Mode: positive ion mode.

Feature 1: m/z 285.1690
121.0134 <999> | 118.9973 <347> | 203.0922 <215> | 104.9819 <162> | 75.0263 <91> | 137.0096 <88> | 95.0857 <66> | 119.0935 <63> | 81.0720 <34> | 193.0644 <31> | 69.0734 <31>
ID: Fragments with one fitting formula: 95.0857 C7H11+. Ranked ion formulas (unconfirmed): C15H25O5+, score 0.48. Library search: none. tR 7.8 min.

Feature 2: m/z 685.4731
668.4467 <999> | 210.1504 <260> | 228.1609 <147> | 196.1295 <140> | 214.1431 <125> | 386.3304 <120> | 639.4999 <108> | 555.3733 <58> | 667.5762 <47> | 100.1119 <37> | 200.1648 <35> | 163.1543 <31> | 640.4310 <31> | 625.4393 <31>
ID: [M+NH4]+ of C35H61N3O9; a weak lead is CCC(C)C1C(=O)OC(C(C)C)C(=O)N(C)C(CC(C)C)C(=O)OC(C(C)C)C(=O)N(C)C(C(C)C)C(=O)OC(C(C)C)C(=O)N1C or something close to it. Class: Peptidomimetics. tR 7.8 min.
Peak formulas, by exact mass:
668.4467 C35H62N3O9+ loss of NH3
228.1609 C12H22NO3+
214.1431 C11H20NO3+
210.1504 C12H20NO2+
196.1295 C6H18N3O4+
Candidates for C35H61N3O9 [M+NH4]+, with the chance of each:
0.07 Enniatin A1, CCC(C)C1C(=O)OC(C(C)C)C(=O)N(C)C(C(C)CC)C(=O)OC(C(C)C)C(=O)N(C)C(C(C)C)C(=O)OC(C(C)C)C(=O)N1C
0.07 CCC(C)C1C(=O)OC(C(C)C)C(=O)N(C)C(CC(C)C)C(=O)OC(C(C)C)C(=O)N(C)C(C(C)C)C(=O)OC(C(C)C)C(=O)N1C
0.05 CCC(C)C1OC(=O)C(C(C)C)N(C)C(=O)C(C(C)C)OC(=O)C(CC(C)C)N(C)C(=O)C(C(C)C)OC(=O)C(C(C)C)N(C)C1=O
0.05 CCC(C)C1OC(=O)C(C(C)C)N(C)C(=O)C(C(C)C)OC(=O)C(C(C)C)N(C)C(=O)C(C(C)C)OC(=O)C(CC(C)C)N(C)C1=O
0.76 not listed

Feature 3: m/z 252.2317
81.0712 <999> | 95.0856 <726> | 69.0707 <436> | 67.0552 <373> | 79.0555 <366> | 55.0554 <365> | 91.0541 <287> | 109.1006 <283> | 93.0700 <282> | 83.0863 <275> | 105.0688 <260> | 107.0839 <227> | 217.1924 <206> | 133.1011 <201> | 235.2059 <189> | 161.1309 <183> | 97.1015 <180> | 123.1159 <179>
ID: Tentatively the lipid FA 16:2 amide (C16H29NO, [M+H]+). tR 7.8 min.
Peak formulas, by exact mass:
235.2059 C16H27O+ loss of NH3
133.1011 C10H13+ loss of C6H17NO
123.1159 C9H15+ loss of C7H15NO
109.1006 C8H13+ loss of C8H17NO
107.0839 C8H11+ loss of C8H19NO
105.0688 C8H9+ loss of C8H21NO
97.1015 C7H13+ loss of C9H17NO
95.0856 C7H11+ loss of C9H19NO
93.0700 C7H9+ loss of C9H21NO
91.0541 C7H7+ loss of C9H23NO
83.0863 C6H11+ loss of C10H19NO
81.0712 C6H9+ loss of C10H21NO
79.0555 C6H7+ loss of C10H23NO
69.0707 C5H9+ loss of C11H21NO
67.0552 C5H7+ loss of C11H23NO
55.0554 C4H7+ loss of C12H23NO

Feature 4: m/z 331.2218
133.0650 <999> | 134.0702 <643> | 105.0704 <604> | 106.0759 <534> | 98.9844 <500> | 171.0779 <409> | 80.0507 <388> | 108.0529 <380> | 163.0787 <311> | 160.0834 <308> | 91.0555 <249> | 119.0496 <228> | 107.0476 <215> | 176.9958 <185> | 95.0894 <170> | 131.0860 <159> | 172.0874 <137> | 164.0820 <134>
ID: Fragments with one fitting formula: 131.0860 C10H11+, 105.0704 C8H9+, 80.0507 C5H6N+. No confident formula. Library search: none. tR 7.8 min.

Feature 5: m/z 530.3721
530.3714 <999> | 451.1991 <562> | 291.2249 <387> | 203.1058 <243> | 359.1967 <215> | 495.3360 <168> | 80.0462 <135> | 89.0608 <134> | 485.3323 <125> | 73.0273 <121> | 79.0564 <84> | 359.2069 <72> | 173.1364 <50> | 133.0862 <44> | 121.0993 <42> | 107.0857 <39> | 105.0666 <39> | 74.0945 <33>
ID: Mass differences fit H2O + NH3 to 495.3360. Fragments with one fitting formula: 107.0857 C8H11+, 89.0608 C4H9O2+, 73.0273 C3H5O2+. Commonly read as 89.0608 (polyethylene glycol unit), though other structures fit. No confident formula. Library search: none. tR 7.8 min.

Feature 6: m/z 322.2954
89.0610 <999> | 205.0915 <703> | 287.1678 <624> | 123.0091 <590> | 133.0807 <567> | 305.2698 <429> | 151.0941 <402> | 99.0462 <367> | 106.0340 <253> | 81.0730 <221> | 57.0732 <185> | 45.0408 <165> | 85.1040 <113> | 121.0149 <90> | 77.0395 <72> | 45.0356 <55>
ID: Likely 2-[2-(2-undecoxyethoxy)ethoxy]ethanol, CCCCCCCCCCCOCCOCCOCCO or a close isomer (C17H36O4, [M+NH4]+). Much of the strong signal is not assigned to this ion. tR 7.8 min.

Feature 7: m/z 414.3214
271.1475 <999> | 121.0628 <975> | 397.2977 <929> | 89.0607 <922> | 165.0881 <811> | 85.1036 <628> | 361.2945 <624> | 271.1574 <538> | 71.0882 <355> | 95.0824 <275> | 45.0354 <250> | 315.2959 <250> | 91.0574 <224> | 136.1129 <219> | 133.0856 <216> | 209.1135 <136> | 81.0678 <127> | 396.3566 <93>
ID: The ion is C23H44NO5+. A better scan would help confirm this. Much of the strong signal is not assigned to this ion. tR 7.8 min.

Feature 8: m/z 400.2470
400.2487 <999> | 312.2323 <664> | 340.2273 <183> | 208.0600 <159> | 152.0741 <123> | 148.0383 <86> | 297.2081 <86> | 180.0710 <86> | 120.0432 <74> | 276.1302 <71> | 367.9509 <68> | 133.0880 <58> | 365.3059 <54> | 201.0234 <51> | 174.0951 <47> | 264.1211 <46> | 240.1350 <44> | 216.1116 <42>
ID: Ion formula probably C24H34NO4+. A better scan would help confirm this. tR 7.8 min.
Peak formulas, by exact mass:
400.2487 C24H34NO4+ (precursor)
340.2273 C22H30NO2+ loss of C2H4O2
312.2323 C21H30NO+ loss of C3H4O3
264.1211 C14H18NO4+ loss of C10H16
208.0600 C10H10NO4+ loss of C14H24
148.0383 C8H6NO2+
120.0432 C7H6NO+
Candidates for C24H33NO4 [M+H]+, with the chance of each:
0.07 CC1=CCCC2C1(C)CCC(C)C2(C)CC1=CC(=O)C=C(NCCC(=O)O)C1=O
0.04 dehydrolucidusculine, C=C1C2CC3(C1OC(C)=O)C1CC4C5(C)CCC6OC5N(CC)C1C64C3CC2O
0.89 not listed

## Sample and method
Source given for the study: unidentified soil organisms
Instrument: TripleTOF 5600
This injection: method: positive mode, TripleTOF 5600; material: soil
Title: Nitrogen deposition soil samples
Keywords: untargeted soil metabolomics
MassIVE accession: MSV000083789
